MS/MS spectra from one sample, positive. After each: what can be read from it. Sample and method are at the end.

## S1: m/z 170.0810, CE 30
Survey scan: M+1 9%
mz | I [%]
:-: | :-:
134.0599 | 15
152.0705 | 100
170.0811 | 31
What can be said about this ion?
[M+H]+ of C8H11NO3, probably pyridoxine, Cc1ncc(CO)c(CO)c1O. Likely class: Pyridines and derivatives. Retention 0.4 min.
Peak formulas, by exact mass: m/z 170.0811 precursor | m/z 152.0705 C8H10NO2+ | m/z 134.0599 C8H8NO+
Ranked candidates for C8H11NO3 [M+H]+: pyridoxine, Cc1ncc(CO)c(CO)c1O (79%) | not listed (21%)

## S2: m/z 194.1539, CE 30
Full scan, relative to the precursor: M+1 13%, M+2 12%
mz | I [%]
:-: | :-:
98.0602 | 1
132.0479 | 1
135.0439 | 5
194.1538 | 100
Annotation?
The ion is C12H20NO+. This ion alone may not settle the call. Retention 0.4 min.

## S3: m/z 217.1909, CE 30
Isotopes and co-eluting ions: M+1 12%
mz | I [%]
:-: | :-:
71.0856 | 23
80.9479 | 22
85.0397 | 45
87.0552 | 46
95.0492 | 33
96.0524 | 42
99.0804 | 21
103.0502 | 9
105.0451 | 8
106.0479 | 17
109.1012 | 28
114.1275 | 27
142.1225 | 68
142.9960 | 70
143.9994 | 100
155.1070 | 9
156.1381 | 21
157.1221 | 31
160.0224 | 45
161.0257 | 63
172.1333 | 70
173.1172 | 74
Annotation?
Ion formula probably C11H25N2O2+. This ion alone may not settle the call. Retention 0.4 min.

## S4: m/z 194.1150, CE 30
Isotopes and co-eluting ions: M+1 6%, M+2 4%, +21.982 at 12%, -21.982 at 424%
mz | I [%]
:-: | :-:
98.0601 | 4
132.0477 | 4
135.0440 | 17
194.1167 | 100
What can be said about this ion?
The ion is C9H17NNaO2+. This ion alone may not settle the call. Retention 0.4 min.

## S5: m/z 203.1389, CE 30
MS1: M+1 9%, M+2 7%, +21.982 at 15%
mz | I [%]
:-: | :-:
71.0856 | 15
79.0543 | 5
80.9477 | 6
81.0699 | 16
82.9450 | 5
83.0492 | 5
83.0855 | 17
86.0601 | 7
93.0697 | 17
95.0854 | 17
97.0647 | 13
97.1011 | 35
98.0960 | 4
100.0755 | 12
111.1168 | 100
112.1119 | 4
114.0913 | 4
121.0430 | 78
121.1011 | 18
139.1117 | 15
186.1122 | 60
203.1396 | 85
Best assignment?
The ion is C9H19N2O3+. A better scan would help confirm this. Retention 0.5 min.
Peak formulas, by exact mass: m/z 203.1396 precursor | m/z 186.1122 C9H16NO3+ | m/z 111.1168 C8H15+ | m/z 100.0755 C5H10NO+ | m/z 97.1011 C7H13+ | m/z 97.0647 C6H9O+ | m/z 95.0854 C7H11+ | m/z 93.0697 C7H9+ | m/z 86.0601 C4H8NO+ | m/z 83.0855 C6H11+ | m/z 83.0492 C5H7O+ | m/z 81.0699 C6H9+ | m/z 79.0543 C6H7+ | m/z 71.0856 C5H11+

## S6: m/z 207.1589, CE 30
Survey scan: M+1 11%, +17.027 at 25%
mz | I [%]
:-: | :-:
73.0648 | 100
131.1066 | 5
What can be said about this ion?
Likely formula C10H22O4 ([M+H]+, ion C10H23O4+). Likely class: Organooxygen compounds. Retention 0.5 min.
Peak formulas, by exact mass: m/z 131.1066 C7H15O2+ | m/z 73.0648 C4H9O+
Ranked candidates for C10H22O4 [M+H]+: COCC(C)OCC(C)OCC(C)O (44%) | 2-[2-(2-methoxypropoxy)propoxy]propan-1-ol, COC(C)COC(C)COC(C)CO (4%) | not listed (52%)

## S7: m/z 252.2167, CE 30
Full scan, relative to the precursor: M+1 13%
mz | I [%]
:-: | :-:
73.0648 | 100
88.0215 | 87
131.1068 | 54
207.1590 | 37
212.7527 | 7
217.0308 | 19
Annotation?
Likely formula C12H26O4 ([M+NH4]+, ion C12H30NO4+). Likely class: Organooxygen compounds. Retention 0.5 min.
Peak formulas, by exact mass: m/z 207.1590 C10H23O4+ | m/z 131.1068 C7H15O2+ | m/z 73.0648 C4H9O+
Ranked candidates for C12H26O4 [M+NH4]+: 2-[2-(2-ethoxypropoxy)propoxy]-1-methoxypropane, CCOC(C)COC(C)COC(C)COC (35%) | 1-ethoxy-2-[2-(2-methoxypropoxy)propoxy]propane, CCOCC(C)OCC(C)OCC(C)OC (24%) | not listed (41%)

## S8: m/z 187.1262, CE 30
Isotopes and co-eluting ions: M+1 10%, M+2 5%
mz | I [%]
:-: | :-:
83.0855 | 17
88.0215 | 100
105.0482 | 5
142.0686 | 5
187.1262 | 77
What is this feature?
[M+H]+ of C9H18N2S, probably 3-cyclohexyl-1,1-dimethylthiourea, CN(C)C(=S)NC1CCCCC1. Retention 0.5 min.
Peak formulas, by exact mass: m/z 187.1262 precursor | m/z 142.0686 C7H12NS+ | m/z 105.0482 C3H9N2S+ | m/z 88.0215 C3H6NS+ | m/z 83.0855 C6H11+ from *C1CCCCC1
Ranked candidates for C9H18N2S [M+H]+: 3-cyclohexyl-1,1-dimethylthiourea, CN(C)C(=S)NC1CCCCC1 (76%) | not listed (24%)

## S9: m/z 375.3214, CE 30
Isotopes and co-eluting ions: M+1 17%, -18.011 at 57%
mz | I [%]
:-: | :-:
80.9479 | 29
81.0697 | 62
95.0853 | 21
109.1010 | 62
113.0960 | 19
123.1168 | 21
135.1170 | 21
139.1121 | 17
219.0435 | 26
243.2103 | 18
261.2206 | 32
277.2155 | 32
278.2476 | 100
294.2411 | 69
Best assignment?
By mass alone: 139.1121 C9H15O+, 135.1170 C10H15+, 123.1168 C9H15+, 113.0960 C7H13O+, 109.1010 C8H13+, 95.0853 C7H11+, 81.0697 C6H9+. Retention 0.6 min.

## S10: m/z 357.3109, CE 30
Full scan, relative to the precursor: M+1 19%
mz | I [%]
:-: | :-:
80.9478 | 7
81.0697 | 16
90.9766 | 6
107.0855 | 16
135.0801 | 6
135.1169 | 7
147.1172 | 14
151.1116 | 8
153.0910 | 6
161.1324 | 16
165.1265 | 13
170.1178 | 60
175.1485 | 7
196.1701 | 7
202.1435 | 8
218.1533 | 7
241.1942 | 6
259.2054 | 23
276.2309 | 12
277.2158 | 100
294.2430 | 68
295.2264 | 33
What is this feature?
Ion formula probably C20H41N2O3+. This ion alone may not settle the call. Retention 0.6 min.
Peak formulas, by exact mass: m/z 294.2430 C18H32NO2+ | m/z 202.1435 C10H20NO3+ | m/z 196.1701 C12H22NO+ | m/z 175.1485 C13H19+ | m/z 170.1178 C9H16NO2+ | m/z 165.1265 C11H17O+ | m/z 161.1324 C12H17+ | m/z 153.0910 C9H13O2+ | m/z 151.1116 C10H15O+ | m/z 147.1172 C11H15+ | m/z 135.1169 C10H15+ | m/z 135.0801 C9H11O+ | m/z 107.0855 C8H11+ | m/z 81.0697 C6H9+

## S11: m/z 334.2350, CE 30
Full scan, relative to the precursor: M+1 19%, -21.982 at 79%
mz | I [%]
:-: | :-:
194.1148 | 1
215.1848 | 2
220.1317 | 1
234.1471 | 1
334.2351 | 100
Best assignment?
The ion is C18H33NNaO3+. This ion alone may not settle the call. Retention 0.6 min.
Peak formulas, by exact mass: m/z 334.2351 precursor | m/z 234.1471 C12H21NNaO2+ | m/z 220.1317 C11H19NNaO2+ | m/z 194.1148 C9H17NNaO2+

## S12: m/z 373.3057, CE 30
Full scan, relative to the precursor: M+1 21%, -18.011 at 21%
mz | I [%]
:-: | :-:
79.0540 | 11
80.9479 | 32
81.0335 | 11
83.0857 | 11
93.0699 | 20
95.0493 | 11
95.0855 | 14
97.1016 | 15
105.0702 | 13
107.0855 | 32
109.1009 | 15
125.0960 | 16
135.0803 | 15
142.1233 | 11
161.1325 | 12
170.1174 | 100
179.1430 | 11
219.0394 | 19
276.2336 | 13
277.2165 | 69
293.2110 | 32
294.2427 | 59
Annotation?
Formula candidates: C20H41N2O4+ (score 0.63, explains 80%). Under C20H41N2O4+: fragment formulas: 294.2427 C18H32NO2+, 277.2165 C18H29O2+, 179.1430 C12H19O+, 170.1174 C9H16NO2+, 161.1325 C12H17+, 142.1233 C8H16NO+, 135.0803 C9H11O+, 125.0960 C8H13O+, 109.1009 C8H13+, 107.0855 C8H11+, 105.0702 C8H9+, 97.1016 C7H13+, 95.0855 C7H11+, 95.0493 C6H7O+, 93.0699 C7H9+, 83.0857 C6H11+, 81.0335 C5H5O+, 79.0540 C6H7+. Retention 0.6 min.

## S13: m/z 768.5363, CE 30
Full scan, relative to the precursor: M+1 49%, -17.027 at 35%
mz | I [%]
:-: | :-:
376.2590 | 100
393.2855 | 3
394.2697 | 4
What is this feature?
Tentatively CC(C)(C)C(=O)Nc1cc(NC(=O)C(C)(C)C)cc(NC(=O)C(C)(C)C)c1 (C21H33N3O3, [2M+NH4]+). This ion alone may not settle the call. Retention 0.6 min.
Peak formulas, by exact mass: m/z 376.2590 C21H34N3O3+

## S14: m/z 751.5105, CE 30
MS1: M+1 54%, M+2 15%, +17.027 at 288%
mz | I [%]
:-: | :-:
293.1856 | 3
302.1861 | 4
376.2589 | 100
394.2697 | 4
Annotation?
Ion formula probably C42H67N6O6+. Likely class: Benzene and substituted derivatives. Retention 0.6 min.
Peak formulas, by exact mass: m/z 376.2589 C21H34N3O3+

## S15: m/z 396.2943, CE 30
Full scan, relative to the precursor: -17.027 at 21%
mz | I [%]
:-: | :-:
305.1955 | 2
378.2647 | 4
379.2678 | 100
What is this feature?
Precursor loses NH3 to 379.2678. Formula candidates: C19H42NO7+ (score 0.48, explains 63%). Retention 0.6 min.

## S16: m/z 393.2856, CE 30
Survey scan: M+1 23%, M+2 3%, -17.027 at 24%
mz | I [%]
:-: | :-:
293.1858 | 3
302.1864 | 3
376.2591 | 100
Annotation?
Ion formula probably C21H37N4O3+. Retention 0.6 min.
Peak formulas, by exact mass: m/z 376.2591 C21H34N3O3+
Ranked candidates for C21H33N3O3 [M+NH4]+: CC(C)(C)C(=O)Nc1cc(NC(=O)C(C)(C)C)cc(NC(=O)C(C)(C)C)c1 (50%) | not listed (50%)

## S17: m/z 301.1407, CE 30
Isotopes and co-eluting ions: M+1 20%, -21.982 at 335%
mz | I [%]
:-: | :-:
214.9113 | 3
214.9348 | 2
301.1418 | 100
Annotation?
Ion formula probably C16H22NaO4+. A better scan would help confirm this. Retention 0.7 min.

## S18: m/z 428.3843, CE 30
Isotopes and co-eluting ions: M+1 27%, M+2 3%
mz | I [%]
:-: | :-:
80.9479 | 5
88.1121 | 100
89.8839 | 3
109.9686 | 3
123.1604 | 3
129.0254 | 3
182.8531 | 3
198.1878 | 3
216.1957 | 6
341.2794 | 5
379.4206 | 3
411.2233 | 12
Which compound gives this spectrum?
By mass alone: 88.1121 C5H14N+. Formula candidates: C24H50N3O3+ (score 0.49, explains 46%). Retention 0.7 min.

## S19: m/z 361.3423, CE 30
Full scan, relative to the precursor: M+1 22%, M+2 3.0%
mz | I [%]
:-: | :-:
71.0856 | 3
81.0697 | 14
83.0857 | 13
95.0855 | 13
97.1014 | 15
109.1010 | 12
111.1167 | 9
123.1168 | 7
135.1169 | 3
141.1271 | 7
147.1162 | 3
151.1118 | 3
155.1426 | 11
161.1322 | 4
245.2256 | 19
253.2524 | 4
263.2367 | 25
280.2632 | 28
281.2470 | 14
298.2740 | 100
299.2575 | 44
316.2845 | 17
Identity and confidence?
Ion formula probably C20H45N2O3+. This ion alone may not settle the call. Retention 0.7 min.
Peak formulas, by exact mass: m/z 316.2845 C18H38NO3+ | m/z 298.2740 C18H36NO2+ | m/z 280.2632 C18H34NO+ | m/z 253.2524 C17H33O+ | m/z 155.1426 C10H19O+ | m/z 141.1271 C9H17O+ | m/z 123.1168 C9H15+ | m/z 111.1167 C8H15+ | m/z 109.1010 C8H13+ | m/z 97.1014 C7H13+ | m/z 95.0855 C7H11+ | m/z 83.0857 C6H11+ | m/z 81.0697 C6H9+

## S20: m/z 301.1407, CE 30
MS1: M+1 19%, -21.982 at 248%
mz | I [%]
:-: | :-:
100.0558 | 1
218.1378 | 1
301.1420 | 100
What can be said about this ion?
Ion formula probably C16H22NaO4+. A better scan would help confirm this. Retention 0.8 min.

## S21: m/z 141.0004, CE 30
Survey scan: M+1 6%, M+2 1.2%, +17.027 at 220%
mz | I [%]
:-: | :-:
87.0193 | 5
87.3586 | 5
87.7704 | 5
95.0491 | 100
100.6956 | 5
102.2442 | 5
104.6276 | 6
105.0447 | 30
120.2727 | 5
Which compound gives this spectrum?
The ion is C6H5O2S+. A better scan would help confirm this. Some main peaks are unassigned, so the spectrum may be mixed. Retention 0.8 min.

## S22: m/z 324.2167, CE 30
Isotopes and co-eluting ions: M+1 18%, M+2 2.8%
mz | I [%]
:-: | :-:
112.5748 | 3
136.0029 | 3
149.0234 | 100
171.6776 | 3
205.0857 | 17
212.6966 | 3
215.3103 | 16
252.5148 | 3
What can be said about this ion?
Ion formula probably C18H30NO4+. Likely class: Benzene and substituted derivatives. Retention 0.8 min.
Peak formulas, by exact mass: m/z 149.0234 C8H5O3+

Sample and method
Sample origin: Homo sapiens
MS platform: Thermo Q Exactive HF hybrid Orbitrap
Material: iPSC-derived cardiomyocytes
Genotype: HADHA knockout
Time: 6 days
Treatment: fatty acid supplementation
Method: reversed phase C18, positive mode
Mass range: lowmz
Data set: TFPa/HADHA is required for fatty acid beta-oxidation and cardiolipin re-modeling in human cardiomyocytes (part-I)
